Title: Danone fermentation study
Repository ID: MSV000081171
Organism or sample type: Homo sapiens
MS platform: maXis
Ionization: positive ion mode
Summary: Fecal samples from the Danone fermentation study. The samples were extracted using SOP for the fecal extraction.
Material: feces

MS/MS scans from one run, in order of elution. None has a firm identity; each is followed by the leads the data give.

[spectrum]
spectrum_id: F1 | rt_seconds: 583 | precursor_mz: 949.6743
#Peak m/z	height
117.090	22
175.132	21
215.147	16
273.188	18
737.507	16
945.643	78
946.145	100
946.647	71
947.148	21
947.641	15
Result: Unassigned.

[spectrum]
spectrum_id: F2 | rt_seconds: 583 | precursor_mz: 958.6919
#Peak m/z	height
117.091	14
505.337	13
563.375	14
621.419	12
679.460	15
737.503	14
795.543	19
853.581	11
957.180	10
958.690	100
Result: Fragments with one fitting formula: 117.091 C6H13O2+.

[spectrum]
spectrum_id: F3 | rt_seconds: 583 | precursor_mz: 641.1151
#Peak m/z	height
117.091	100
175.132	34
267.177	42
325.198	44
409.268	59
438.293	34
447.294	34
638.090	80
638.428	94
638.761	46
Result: Best ion formula, uncertain: C30H25O16+. This scan alone may not settle the call. Much of the strong signal is not assigned to this ion.
